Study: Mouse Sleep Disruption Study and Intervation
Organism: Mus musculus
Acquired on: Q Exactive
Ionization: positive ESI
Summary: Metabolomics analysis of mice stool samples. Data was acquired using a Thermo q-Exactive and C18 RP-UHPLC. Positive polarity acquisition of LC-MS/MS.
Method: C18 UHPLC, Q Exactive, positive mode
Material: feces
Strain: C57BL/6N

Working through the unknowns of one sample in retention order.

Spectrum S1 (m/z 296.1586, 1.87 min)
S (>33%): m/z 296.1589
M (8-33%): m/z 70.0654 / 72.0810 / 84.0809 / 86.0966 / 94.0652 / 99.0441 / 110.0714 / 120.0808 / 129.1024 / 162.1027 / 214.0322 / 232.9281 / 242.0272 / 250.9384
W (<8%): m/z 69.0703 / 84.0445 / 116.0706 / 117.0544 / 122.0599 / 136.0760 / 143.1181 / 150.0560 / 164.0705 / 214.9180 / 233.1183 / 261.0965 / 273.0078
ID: Tentative composition C14H22N3O4+. This scan alone may not settle the call. (p = 0.87).
Structure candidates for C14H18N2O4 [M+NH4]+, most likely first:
  0.12 tyrosyl-proline, NC(Cc1ccc(O)cc1)C(=O)N1CCCC1C(=O)O
  0.04 prolyltyrosine, O=C(O)C(Cc1ccc(O)cc1)NC(=O)C1CCCN1
  0.84 not listed
Annotated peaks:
  69.0703 = C5H9+
  70.0654 = C4H8N+
  72.0810 = C4H10N+
  84.0445 = C4H6NO+
  84.0809 = C5H10N+
  86.0966 = C5H12N+
  94.0652 = C6H8N+
  99.0441 = C5H7O2+
  110.0714 = C5H8N3+
  116.0706 = C5H10NO2+
  117.0544 = C5H9O3+
  120.0808 = C8H10N+
  122.0599 = C7H8NO+
  129.1024 = C6H13N2O+
  136.0760 = C8H10NO+
  143.1181 = C7H15N2O+
  150.0560 = C8H8NO2+
  162.1027 = C9H12N3+
  164.0705 = C9H10NO2+
  296.1589 = C14H22N3O4+ precursor

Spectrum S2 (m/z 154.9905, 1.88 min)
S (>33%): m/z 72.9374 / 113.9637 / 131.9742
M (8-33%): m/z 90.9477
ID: Likely inorganic or metal-containing ion. (p = 0.80)

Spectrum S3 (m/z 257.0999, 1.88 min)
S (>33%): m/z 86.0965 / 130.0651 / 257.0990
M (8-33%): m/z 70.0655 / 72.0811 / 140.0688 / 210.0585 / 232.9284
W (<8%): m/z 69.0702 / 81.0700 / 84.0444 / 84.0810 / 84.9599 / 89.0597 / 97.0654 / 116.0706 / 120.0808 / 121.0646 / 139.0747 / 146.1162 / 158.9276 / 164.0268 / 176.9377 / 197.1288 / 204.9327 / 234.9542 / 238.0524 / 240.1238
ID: Fragments with one fitting formula: 130.0651 C9H8N+, 120.0808 C8H10N+, 116.0706 C5H10NO2+, 97.0654 C6H9O+, 89.0597 C4H9O2+, 86.0965 C5H12N+, 84.0810 C5H10N+, 84.0444 C4H6NO+, 81.0700 C6H9+, 72.0811 C4H10N+, 70.0655 C4H8N+, 69.0702 C5H9+. Often a marker: 130.0651 (indole methylene), 86.0965 (leucine or isoleucine immonium), 84.0810 (lysine or pipecolate immonium); isomers are possible. No confident formula. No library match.

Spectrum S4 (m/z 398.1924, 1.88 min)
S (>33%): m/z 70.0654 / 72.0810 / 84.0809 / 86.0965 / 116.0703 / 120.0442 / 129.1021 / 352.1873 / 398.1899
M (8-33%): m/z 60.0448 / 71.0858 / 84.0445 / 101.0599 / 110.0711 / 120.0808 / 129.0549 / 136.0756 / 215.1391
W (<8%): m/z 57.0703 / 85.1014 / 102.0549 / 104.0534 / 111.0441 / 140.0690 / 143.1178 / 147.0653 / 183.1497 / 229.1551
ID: Tentative composition C18H28N3O7+. (p = 0.72).
Annotated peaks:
  57.0703 = C4H9+
  60.0448 = C2H6NO+
  70.0654 = C4H8N+
  71.0858 = C5H11+
  72.0810 = C4H10N+
  84.0445 = C4H6NO+
  84.0809 = C5H10N+
  85.1014 = C6H13+
  86.0965 = C5H12N+
  101.0599 = C5H9O2+
  102.0549 = C4H8NO2+
  110.0711 = C5H8N3+
  111.0441 = C6H7O2+
  116.0703 = C5H10NO2+
  120.0442 = C7H6NO+
  120.0808 = C8H10N+
  129.0549 = C6H9O3+
  129.1021 = C6H13N2O+
  136.0756 = C8H10NO+
  143.1178 = C7H15N2O+
  147.0653 = C6H11O4+
  183.1497 = C10H19N2O+
  215.1391 = C10H19N2O3+
  229.1551 = C11H21N2O3+
  352.1873 = C17H26N3O5+
  398.1899 = C18H28N3O7+ precursor

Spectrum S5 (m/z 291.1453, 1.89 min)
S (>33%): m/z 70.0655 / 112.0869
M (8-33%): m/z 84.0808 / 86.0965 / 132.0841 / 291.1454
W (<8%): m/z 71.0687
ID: Fragments with one fitting formula: 86.0965 C5H12N+, 84.0808 C5H10N+, 70.0655 C4H8N+. Often a marker: 70.0655 (proline immonium); isomers are possible. Formula candidates: C14H19N4O3+ (score 0.20, explains 75%). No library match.

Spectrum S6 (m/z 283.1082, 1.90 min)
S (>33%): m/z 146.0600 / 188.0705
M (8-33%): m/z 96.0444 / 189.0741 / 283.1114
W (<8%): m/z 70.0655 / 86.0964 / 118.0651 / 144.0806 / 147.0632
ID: Tentative composition C16H15N2O3+. This scan alone may not settle the call. (p = 0.90).
Structure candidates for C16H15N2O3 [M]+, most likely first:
  0.18 O=C(O)C(Cc1c[nH]c2ccccc12)[n+]1cccc(O)c1 (in silico)
  0.82 not listed
Annotated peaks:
  70.0655 = C4H8N+
  96.0444 = C5H6NO+
  118.0651 = C8H8N+
  144.0806 = C10H10N+
  146.0600 = C9H8NO+
  188.0705 = C11H10NO2+

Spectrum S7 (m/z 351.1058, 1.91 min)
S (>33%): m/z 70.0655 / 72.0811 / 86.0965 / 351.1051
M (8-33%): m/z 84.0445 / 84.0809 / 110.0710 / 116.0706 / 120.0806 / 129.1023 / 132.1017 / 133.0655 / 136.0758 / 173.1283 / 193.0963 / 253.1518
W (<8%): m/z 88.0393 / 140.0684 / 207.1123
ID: Fragments with one fitting formula: 120.0806 C8H10N+, 116.0706 C5H10NO2+, 88.0393 C3H6NO2+, 86.0965 C5H12N+, 84.0809 C5H10N+, 84.0445 C4H6NO+, 72.0811 C4H10N+, 70.0655 C4H8N+. Often a marker: 120.0806 (phenylalanine immonium), 86.0965 (leucine or isoleucine immonium), 84.0809 (lysine or pipecolate immonium); isomers are possible. Formula candidates: C11H20N4O7P+ (score 0.12, explains 95%). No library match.

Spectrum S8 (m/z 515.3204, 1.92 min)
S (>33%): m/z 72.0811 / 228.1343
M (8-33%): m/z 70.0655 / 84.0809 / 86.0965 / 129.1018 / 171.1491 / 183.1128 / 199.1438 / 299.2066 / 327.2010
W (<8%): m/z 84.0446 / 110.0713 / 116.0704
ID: Tentative composition C23H43N6O7+. This spectrum alone may not be enough to confirm it. (p = 0.51).
Annotated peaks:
  70.0655 = C4H8N+
  72.0811 = C4H10N+
  84.0446 = C4H6NO+
  84.0809 = C5H10N+
  86.0965 = C5H12N+
  110.0713 = C5H8N3+
  116.0704 = C5H10NO2+
  129.1018 = C6H13N2O+
  171.1491 = C9H19N2O+
  183.1128 = C9H15N2O2+
  199.1438 = C10H19N2O2+
  228.1343 = C10H18N3O3+
  299.2066 = C14H27N4O3+

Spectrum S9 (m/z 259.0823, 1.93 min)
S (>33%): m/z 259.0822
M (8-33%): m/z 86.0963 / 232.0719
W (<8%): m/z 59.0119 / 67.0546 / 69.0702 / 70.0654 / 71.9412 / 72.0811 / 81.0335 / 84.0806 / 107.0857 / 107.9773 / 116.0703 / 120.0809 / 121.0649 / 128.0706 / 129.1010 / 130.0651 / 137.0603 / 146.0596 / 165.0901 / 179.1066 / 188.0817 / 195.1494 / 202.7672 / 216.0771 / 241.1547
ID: Tentative composition C12H11N4O3+.

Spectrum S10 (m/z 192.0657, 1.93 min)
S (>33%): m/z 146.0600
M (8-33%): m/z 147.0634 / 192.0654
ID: [M+H]+ of C10H9NO3; best candidate, uncertain: 5-hydroxyindole-3-acetic acid, O=C(O)Cc1c[nH]c2ccc(O)cc12. (p = 0.52).
Structure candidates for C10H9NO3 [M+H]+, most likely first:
  0.52 5-hydroxyindole-3-acetic acid, O=C(O)Cc1c[nH]c2ccc(O)cc12
  0.04 (2-oxo-2,3-dihydro-1H-indol-3-yl)acetic acid, O=C(O)CC1C(O)=Nc2ccccc21
  0.44 not listed
Annotated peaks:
  146.0600 = C9H8NO+
  192.0654 = C10H10NO3+ precursor

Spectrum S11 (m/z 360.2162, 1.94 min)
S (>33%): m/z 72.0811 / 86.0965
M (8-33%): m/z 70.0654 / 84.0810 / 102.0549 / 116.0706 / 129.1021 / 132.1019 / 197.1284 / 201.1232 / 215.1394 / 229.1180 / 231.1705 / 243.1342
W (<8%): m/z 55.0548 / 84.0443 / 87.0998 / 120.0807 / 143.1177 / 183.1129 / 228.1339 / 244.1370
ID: Fragments with one fitting formula: 116.0706 C5H10NO2+, 102.0549 C4H8NO2+, 86.0965 C5H12N+, 84.0810 C5H10N+, 84.0443 C4H6NO+, 72.0811 C4H10N+, 70.0654 C4H8N+. Often a marker: 86.0965 (leucine or isoleucine immonium), 70.0654 (proline immonium); isomers are possible. No confident formula. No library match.

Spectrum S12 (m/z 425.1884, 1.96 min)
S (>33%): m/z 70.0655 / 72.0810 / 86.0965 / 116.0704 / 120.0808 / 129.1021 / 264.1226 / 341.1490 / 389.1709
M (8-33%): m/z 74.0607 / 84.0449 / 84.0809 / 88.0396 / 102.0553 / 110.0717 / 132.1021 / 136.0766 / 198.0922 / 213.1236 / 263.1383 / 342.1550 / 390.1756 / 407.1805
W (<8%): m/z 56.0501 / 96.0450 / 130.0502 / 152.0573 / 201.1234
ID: C20H29N2O8+; most likely C20H28N2O8 as [M+H]+. No structure assigned. (p = 0.88).
Structure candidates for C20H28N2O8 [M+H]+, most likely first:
  0.12 O=C(CNC(Cc1ccccc1)C(=O)N1CCCC1C(=O)O)C(O)C(O)C(O)CO (in silico)
  0.04 O=C(O)C1CCCN1C(=O)C(Cc1ccccc1)NCC1(O)OC(CO)C(O)C1O (in silico)
  0.84 not listed
Annotated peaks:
  56.0501 = C3H6N+
  70.0655 = C4H8N+
  72.0810 = C4H10N+
  74.0607 = C3H8NO+
  84.0449 = C4H6NO+
  84.0809 = C5H10N+
  86.0965 = C5H12N+
  88.0396 = C3H6NO2+
  96.0450 = C5H6NO+
  102.0553 = C4H8NO2+
  116.0704 = C5H10NO2+
  120.0808 = C8H10N+
  129.1021 = C6H13N2O+
  130.0502 = C5H8NO3+
  132.1021 = C6H14NO2+
  136.0766 = C8H10NO+
  198.0922 = C13H12NO+
  201.1234 = C9H17N2O3+
  213.1236 = C10H17N2O3+
  263.1383 = C14H19N2O3+
  264.1226 = C14H18NO4+
  341.1490 = C19H21N2O4+
  389.1709 = C20H25N2O6+
  407.1805 = C20H27N2O7+

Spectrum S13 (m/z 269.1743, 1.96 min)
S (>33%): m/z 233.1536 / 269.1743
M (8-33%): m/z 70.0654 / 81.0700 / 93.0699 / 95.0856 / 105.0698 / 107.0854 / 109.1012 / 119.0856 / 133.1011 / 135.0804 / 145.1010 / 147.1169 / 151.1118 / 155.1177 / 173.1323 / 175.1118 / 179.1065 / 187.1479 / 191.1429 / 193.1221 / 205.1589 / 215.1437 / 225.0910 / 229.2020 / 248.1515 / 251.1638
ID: Losses from the precursor: H2O to 251.1638, 2 H2O to 233.1536, 3 H2O to 215.1437, CH2O2 + H2O to 205.1589. Fragments with one fitting formula: 147.1169 C11H15+, 133.1011 C10H13+, 119.0856 C9H11+, 109.1012 C8H13+, 107.0854 C8H11+, 105.0698 C8H9+, 95.0856 C7H11+, 93.0699 C7H9+, 81.0700 C6H9+, 70.0654 C4H8N+. Often a marker: 70.0654 (proline immonium); isomers are possible. No confident formula. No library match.

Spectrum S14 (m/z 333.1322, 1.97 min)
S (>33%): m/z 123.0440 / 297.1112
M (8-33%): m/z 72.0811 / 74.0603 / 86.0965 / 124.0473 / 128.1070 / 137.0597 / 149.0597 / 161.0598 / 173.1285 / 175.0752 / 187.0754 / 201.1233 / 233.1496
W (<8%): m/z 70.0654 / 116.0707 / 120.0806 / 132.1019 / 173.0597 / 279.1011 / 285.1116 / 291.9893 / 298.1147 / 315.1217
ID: Losses from the precursor: 2 H2O to 297.1112, C6H10O4 to 187.0754. Fragments with one fitting formula: 116.0707 C5H10NO2+, 86.0965 C5H12N+, 74.0603 C3H8NO+, 72.0811 C4H10N+. No confident formula. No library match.

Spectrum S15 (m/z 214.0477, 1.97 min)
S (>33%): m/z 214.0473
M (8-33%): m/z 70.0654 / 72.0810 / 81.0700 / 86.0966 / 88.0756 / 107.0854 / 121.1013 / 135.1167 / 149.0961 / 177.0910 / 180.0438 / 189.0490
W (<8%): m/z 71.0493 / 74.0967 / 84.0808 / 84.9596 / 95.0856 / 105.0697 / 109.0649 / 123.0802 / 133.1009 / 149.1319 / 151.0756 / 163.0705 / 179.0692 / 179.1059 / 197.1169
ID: Tentative composition C10H9NNaO3+. This scan alone may not settle the call.

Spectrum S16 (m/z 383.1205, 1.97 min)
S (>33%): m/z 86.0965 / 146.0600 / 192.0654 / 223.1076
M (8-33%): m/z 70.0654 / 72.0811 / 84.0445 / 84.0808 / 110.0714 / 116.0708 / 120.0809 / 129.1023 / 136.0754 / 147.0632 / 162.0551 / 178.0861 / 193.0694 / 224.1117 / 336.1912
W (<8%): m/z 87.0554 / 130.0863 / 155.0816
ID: Possibly a dimer of the ion at 192.0654. Fragments with one fitting formula: 120.0809 C8H10N+, 116.0708 C5H10NO2+, 87.0554 C3H7N2O+, 86.0965 C5H12N+, 84.0808 C5H10N+, 84.0445 C4H6NO+, 72.0811 C4H10N+, 70.0654 C4H8N+. Often a marker: 86.0965 (leucine or isoleucine immonium), 84.0808 (lysine or pipecolate immonium), 70.0654 (proline immonium); isomers are possible. No confident formula. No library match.

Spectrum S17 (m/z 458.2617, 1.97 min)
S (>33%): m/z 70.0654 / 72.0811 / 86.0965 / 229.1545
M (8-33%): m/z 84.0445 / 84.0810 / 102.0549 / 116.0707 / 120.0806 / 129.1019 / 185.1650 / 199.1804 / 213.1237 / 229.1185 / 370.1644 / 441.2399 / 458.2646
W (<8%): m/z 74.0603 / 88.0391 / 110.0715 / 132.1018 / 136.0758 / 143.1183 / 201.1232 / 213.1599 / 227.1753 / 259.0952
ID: Tentative composition C20H36N5O7+. This scan alone may not settle the call. (p = 0.78).
Annotated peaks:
  70.0654 = C4H8N+
  72.0811 = C4H10N+
  74.0603 = C3H8NO+
  84.0445 = C4H6NO+
  84.0810 = C5H10N+
  86.0965 = C5H12N+
  88.0391 = C3H6NO2+
  102.0549 = C4H8NO2+
  110.0715 = C5H8N3+
  116.0707 = C5H10NO2+
  120.0806 = C8H10N+
  129.1019 = C6H13N2O+
  132.1018 = C6H14NO2+
  136.0758 = C8H10NO+
  143.1183 = C7H15N2O+
  185.1650 = C10H21N2O+
  199.1804 = C11H23N2O+
  201.1232 = C9H17N2O3+
  213.1237 = C10H17N2O3+
  213.1599 = C11H21N2O2+
  227.1753 = C12H23N2O2+
  229.1185 = C10H17N2O4+
  229.1545 = C11H21N2O3+
  458.2646 = C20H36N5O7+ precursor

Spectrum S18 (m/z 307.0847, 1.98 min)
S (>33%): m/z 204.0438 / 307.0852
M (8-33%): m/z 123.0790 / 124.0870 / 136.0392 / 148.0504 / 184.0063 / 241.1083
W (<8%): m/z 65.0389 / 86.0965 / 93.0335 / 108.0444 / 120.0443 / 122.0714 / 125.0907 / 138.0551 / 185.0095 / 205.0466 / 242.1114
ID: Likely Cc1cc(C)nc(NS(=O)(=O)c2ccc(NC=O)cc2)n1 (C13H14N4O3S, [M+H]+). Likely class: Benzene and substituted derivatives. (p = 0.73).
Structure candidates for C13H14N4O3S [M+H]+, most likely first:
  0.73 Cc1cc(C)nc(NS(=O)(=O)c2ccc(NC=O)cc2)n1
  0.27 not listed
Annotated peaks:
  65.0389 = C5H5+
  93.0335 = C6H5O+
  108.0444 = C6H6NO+
  120.0443 = C7H6NO+
  122.0714 = C6H8N3+
  124.0870 = C6H10N3+
  136.0392 = C7H6NO2+
  138.0551 = C7H8NO2+
  148.0504 = C7H6N3O+
  184.0063 = C7H6NO3S+
  204.0438 = C6H10N3O3S+
  241.1083 = C13H13N4O+
  307.0852 = C13H15N4O3S+ precursor

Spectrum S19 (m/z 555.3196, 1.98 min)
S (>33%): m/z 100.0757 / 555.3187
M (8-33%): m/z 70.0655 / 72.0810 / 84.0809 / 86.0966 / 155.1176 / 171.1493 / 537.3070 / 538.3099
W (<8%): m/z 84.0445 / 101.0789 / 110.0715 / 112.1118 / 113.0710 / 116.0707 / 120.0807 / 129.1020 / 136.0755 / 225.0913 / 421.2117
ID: C30H43N4O6+; most likely C30H42N4O6 as [M+H]+. No structure assigned. This scan alone may not settle the call. (p = 0.86).
Annotated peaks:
  70.0655 = C4H8N+
  72.0810 = C4H10N+
  84.0445 = C4H6NO+
  84.0809 = C5H10N+
  86.0966 = C5H12N+
  100.0757 = C5H10NO+
  110.0715 = C5H8N3+
  112.1118 = C7H14N+
  113.0710 = C5H9N2O+
  116.0707 = C5H10NO2+
  120.0807 = C8H10N+
  129.1020 = C6H13N2O+
  136.0755 = C8H10NO+
  155.1176 = C8H15N2O+
  171.1493 = C9H19N2O+
  225.0913 = C15H13O2+
  421.2117 = C25H29N2O4+
  537.3070 = C30H41N4O5+
  555.3187 = C30H43N4O6+ precursor
